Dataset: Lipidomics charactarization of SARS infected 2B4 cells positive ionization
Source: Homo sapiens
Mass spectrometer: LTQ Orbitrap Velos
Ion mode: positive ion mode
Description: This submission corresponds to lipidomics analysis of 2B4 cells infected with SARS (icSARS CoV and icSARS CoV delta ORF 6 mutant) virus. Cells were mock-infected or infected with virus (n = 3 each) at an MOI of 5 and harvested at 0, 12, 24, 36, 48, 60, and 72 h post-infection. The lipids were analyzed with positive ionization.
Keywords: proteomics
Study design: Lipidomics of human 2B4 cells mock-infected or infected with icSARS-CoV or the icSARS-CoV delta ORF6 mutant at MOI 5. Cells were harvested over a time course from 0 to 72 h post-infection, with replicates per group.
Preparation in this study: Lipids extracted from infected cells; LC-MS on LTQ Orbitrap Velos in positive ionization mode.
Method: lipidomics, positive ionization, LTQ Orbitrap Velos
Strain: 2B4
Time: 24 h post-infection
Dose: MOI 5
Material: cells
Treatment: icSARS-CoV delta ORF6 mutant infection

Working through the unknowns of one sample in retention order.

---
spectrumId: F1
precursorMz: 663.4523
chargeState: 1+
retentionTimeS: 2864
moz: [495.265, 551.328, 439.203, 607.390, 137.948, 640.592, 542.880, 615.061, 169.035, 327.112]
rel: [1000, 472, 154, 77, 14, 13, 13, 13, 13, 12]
[M+H]+ of C42H63O4P; probably Tris(2,4-di-tert-butylphenyl)phosphate, CC(C)(C)c1ccc(OP(=O)(Oc2ccc(C(C)(C)C)cc2C(C)(C)C)Oc2ccc(C(C)(C)C)cc2C(C)(C)C)c(C(C)(C)C)c1 or a near isomer. Likely class: Organic phosphoric acids and derivatives. Estimated probability 0.75.
Annotated peaks: 439.203 = C26H32O4P+ | 495.265 = C30H40O4P+ | 551.328 = C34H48O4P+ | 607.390 = C38H56O4P+
Structure candidates for C42H63O4P [M+H]+, most likely first: Tris(2,4-di-tert-butylphenyl)phosphate, CC(C)(C)c1ccc(OP(=O)(Oc2ccc(C(C)(C)C)cc2C(C)(C)C)Oc2ccc(C(C)(C)C)cc2C(C)(C)C)c(C(C)(C)C)c1, p=0.40 | tris(3,5-ditert-butylphenyl) phosphate, CC(C)(C)c1cc(OP(=O)(Oc2cc(C(C)(C)C)cc(C(C)(C)C)c2)Oc2cc(C(C)(C)C)cc(C(C)(C)C)c2)cc(C(C)(C)C)c1, p=0.04 | none of these, p=0.56

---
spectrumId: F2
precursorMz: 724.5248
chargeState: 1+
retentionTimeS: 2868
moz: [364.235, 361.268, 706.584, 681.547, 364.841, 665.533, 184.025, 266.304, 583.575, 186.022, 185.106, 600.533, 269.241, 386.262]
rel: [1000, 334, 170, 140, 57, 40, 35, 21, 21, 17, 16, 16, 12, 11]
Tentative composition C41H75NO7P+. This scan alone may not settle the call.

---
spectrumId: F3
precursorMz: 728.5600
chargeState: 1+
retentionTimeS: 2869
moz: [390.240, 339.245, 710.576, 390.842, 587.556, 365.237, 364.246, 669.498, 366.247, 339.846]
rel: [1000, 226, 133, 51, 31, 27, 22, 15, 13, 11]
Tentatively the lipid PE 36:1 (C41H80NO8P, [M+H-H2O]+). This scan alone may not settle the call. Estimated probability 0.66.
Annotated peaks: 390.240 = C19H37NO5P+

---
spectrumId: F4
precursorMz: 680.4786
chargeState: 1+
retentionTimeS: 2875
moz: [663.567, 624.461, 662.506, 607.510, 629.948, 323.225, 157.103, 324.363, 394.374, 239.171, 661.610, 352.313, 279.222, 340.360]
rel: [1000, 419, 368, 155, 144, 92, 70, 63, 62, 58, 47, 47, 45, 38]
Tentative composition C42H67NO4P+. This ion alone may not settle the call. Much of the strong signal is not assigned to this ion.

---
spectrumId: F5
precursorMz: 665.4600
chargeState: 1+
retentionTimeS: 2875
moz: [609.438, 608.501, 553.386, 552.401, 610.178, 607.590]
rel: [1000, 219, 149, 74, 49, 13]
Tentative composition C42H64O4P+. What was isolated is the M+2 isotope of that ion.

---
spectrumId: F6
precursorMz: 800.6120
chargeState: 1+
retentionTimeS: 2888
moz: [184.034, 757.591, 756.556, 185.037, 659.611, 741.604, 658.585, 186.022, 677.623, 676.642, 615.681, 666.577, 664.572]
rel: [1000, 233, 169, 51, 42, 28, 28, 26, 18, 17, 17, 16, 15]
Tentative composition C45H87NO8P+. This scan alone may not settle the call.

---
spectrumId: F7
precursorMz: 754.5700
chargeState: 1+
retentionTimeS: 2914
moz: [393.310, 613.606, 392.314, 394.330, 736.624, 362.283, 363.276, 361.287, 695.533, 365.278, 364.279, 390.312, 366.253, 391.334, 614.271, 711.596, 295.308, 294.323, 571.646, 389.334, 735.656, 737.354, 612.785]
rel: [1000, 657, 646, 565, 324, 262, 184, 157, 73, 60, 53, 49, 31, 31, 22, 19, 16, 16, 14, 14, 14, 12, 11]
Tentative composition C43H81NO7P+. This scan alone may not settle the call.

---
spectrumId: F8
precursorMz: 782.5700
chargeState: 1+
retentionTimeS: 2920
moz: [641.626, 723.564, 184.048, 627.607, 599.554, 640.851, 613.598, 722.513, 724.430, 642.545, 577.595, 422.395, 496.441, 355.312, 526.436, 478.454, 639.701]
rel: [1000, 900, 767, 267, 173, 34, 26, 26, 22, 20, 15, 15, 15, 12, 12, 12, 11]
Tentative composition C44H81NO8P+. This scan alone may not settle the call.

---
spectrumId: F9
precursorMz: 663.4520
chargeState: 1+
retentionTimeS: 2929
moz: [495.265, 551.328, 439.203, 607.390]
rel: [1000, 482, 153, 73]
[M+H]+ of C42H63O4P; probably Tris(2,4-di-tert-butylphenyl)phosphate, CC(C)(C)c1ccc(OP(=O)(Oc2ccc(C(C)(C)C)cc2C(C)(C)C)Oc2ccc(C(C)(C)C)cc2C(C)(C)C)c(C(C)(C)C)c1 or a near isomer. Likely class: Organic phosphoric acids and derivatives. Estimated probability 0.75.
Annotated peaks: 439.203 = C26H32O4P+ | 495.265 = C30H40O4P+ | 551.328 = C34H48O4P+ | 607.390 = C38H56O4P+
Structure candidates for C42H63O4P [M+H]+, most likely first: Tris(2,4-di-tert-butylphenyl)phosphate, CC(C)(C)c1ccc(OP(=O)(Oc2ccc(C(C)(C)C)cc2C(C)(C)C)Oc2ccc(C(C)(C)C)cc2C(C)(C)C)c(C(C)(C)C)c1, p=0.40 | tris(3,5-ditert-butylphenyl) phosphate, CC(C)(C)c1cc(OP(=O)(Oc2cc(C(C)(C)C)cc(C(C)(C)C)c2)Oc2cc(C(C)(C)C)cc(C(C)(C)C)c2)cc(C(C)(C)C)c1, p=0.04 | none of these, p=0.56

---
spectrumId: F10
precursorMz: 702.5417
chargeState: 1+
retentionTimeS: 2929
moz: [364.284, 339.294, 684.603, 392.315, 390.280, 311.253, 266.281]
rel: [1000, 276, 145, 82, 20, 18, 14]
Tentative composition C39H77NO7P+. Likely class: Glycerophospholipids. This scan alone may not settle the call. Estimated probability 0.72.
Annotated peaks: 364.284 = C22H38NO3+ | 392.315 = C24H42NO3+

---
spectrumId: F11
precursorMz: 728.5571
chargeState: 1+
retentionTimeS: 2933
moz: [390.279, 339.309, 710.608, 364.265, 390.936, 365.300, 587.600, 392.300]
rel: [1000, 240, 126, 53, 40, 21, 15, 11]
Likely the lipid PE 36:1 (C41H80NO8P, [M+H-H2O]+). Estimated probability 0.72.
Annotated peaks: 390.279 = C27H36NO+

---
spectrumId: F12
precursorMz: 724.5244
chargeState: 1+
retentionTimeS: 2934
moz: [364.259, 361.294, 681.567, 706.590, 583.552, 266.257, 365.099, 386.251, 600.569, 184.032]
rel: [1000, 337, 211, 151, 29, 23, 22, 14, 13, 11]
Likely the lipid PE O-34:2 (C39H76NO7P, [M+Na]+). This ion alone may not settle the call. Estimated probability 0.79.

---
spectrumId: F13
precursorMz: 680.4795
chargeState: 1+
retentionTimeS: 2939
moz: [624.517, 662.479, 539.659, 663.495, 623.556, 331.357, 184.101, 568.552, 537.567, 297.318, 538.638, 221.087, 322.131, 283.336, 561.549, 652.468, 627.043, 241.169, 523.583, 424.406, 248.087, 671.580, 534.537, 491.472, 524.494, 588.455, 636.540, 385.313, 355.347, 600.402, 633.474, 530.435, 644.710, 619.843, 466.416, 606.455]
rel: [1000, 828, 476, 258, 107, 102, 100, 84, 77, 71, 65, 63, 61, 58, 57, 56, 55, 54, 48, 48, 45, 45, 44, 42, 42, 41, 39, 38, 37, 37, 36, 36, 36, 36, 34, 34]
Tentative composition C42H67NO4P+. This ion alone may not settle the call. Much of the strong signal is not assigned to this ion.

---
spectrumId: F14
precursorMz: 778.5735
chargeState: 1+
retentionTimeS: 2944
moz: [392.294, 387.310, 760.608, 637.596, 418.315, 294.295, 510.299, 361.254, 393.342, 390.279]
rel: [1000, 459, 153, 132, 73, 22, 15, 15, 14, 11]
Tentative composition C45H81NO7P+. Estimated probability 0.59.
Annotated peaks: 392.294 = C27H38NO+

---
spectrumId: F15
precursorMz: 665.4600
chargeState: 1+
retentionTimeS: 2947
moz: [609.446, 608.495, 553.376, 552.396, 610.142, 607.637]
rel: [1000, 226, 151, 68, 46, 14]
Tentative composition C42H64O4P+. What was isolated is the M+2 isotope of that ion.

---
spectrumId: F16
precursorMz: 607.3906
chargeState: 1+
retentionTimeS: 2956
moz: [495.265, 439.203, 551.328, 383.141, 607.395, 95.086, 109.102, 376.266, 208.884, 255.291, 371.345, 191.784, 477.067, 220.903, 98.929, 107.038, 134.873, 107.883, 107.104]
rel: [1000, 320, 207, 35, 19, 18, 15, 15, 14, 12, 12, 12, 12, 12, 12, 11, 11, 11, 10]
C38H56O4P+; most likely C38H55O4P as [M+H]+. No structure assigned. Likely class: Organic phosphoric acids and derivatives. Estimated probability 0.87.
Annotated peaks: 439.203 = C26H32O4P+ | 495.265 = C30H40O4P+ | 551.328 = C34H48O4P+ | 607.395 = C38H56O4P+ (precursor)
Structure candidates for C38H55O4P [M+H]+, most likely first: CC(C)(C)c1ccc(OP(=O)(Oc2ccc(C(C)(C)C)cc2C(C)(C)C)Oc2ccc(C(C)(C)C)cc2C(C)(C)C)cc1 (in silico), p=0.16 | (2-tert-butylphenyl) bis(2,4-ditert-butylphenyl) phosphate, CC(C)(C)c1ccc(OP(=O)(Oc2ccccc2C(C)(C)C)Oc2ccc(C(C)(C)C)cc2C(C)(C)C)c(C(C)(C)C)c1, p=0.04 | none of these, p=0.80
